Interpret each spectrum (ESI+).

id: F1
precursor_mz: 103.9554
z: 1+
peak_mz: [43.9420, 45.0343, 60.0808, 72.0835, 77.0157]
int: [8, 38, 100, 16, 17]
No confident match or formula. It comes off at 61.8 min.

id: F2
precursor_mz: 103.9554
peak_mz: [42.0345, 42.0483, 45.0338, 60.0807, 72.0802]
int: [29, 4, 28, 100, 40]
Unassigned. It comes off at 62.3 min.

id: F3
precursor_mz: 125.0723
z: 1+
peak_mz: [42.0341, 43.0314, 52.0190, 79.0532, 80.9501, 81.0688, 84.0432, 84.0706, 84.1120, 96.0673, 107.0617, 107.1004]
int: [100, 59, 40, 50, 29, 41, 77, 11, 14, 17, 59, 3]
Neutral losses: H2O to 107.0617. By mass alone: 52.0190 C3H2N+, 42.0341 C2H4N+. It comes off at 75.3 min.

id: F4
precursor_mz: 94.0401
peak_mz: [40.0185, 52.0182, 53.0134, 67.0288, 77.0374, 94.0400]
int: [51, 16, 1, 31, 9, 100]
annotation: ["C2H2N+", "C3H2N+", null, "C3H3N2+", null, "C4H4N3+ precursor"]
C4H4N3+; most likely C4H3N3 as [M+H]+. No structure assigned. (p = 0.90). It comes off at 75.3 min.

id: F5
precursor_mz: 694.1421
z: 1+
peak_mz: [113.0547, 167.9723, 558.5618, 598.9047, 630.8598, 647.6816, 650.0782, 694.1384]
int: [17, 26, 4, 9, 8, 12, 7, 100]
Reads as inorganic or metal-containing ion. (p = 0.65). It comes off at 86.6 min.

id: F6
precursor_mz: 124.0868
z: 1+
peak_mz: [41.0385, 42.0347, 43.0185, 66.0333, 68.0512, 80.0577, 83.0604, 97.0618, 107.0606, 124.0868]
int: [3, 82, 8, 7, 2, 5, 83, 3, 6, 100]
annotation: [null, null, null, "C4H4N+", null, null, "C4H7N2+", null, "C6H7N2+", "C6H10N3+ precursor"]
Ion formula C6H10N3+; adduct and structure open. This scan alone may not settle the call. (p = 0.96). It comes off at 107.6 min.

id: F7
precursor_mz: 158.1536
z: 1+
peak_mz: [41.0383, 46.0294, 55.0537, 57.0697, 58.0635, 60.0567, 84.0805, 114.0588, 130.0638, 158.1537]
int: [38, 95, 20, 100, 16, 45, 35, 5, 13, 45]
annotation: ["C3H5+", "CH4NO+", "C4H7+", "C4H9+", null, null, "C5H10N+", null, null, "C9H20NO+ precursor"]
C9H20NO+; most likely C9H19NO as [M+H]+. No structure assigned. (p = 0.83). It comes off at 109.1 min.

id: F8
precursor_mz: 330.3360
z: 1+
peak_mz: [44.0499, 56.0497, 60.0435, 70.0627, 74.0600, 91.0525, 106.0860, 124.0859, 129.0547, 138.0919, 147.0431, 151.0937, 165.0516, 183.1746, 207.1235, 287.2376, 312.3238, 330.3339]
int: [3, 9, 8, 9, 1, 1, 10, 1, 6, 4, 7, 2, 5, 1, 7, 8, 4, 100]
Ion formula C20H44NO2+; adduct and structure open. It comes off at 110.0 min.

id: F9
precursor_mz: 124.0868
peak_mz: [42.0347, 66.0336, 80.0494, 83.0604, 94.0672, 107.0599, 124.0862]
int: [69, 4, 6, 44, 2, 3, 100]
Ion formula C6H10N3+; adduct and structure open. It comes off at 110.9 min.

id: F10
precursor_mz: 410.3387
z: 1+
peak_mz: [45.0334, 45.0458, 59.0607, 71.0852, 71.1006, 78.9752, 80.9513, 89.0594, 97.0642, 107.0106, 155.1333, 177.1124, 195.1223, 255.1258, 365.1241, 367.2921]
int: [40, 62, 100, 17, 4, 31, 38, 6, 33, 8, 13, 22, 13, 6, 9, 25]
By mass alone: 89.0594 C4H9O2+, 71.0852 C5H11+, 59.0607 C2H7N2+, 45.0334 C2H5O+. It comes off at 114.5 min.

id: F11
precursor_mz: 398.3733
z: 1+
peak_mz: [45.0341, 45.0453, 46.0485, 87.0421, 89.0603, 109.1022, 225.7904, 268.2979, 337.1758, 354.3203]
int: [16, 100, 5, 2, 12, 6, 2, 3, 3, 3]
Ranked ion formulas (unconfirmed): C23H48N3O2+ 0.53. If right, neutral C23H47N3O2, [M+H]+. By mass alone: 89.0603 C4H9O2+, 45.0341 C2H5O+. It comes off at 114.7 min.

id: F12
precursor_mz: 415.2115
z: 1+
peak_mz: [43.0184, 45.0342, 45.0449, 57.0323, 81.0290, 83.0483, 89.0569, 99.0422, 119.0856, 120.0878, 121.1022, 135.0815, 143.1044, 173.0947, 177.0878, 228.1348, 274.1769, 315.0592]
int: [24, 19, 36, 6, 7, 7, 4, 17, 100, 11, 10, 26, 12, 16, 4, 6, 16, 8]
annotation: ["C2H3O+", "C2H5O+", null, null, null, "C5H7O+", null, null, "C9H11+", null, null, null, null, null, null, null, null, null]
C24H31O6+; most likely C24H30O6 as [M+H]+. No structure assigned. (p = 0.75). It comes off at 115.1 min.

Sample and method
Organism: Homo sapiens
MS platform: 6545 Q-TOF LC/MS
Dose: 2 uL injection
Title: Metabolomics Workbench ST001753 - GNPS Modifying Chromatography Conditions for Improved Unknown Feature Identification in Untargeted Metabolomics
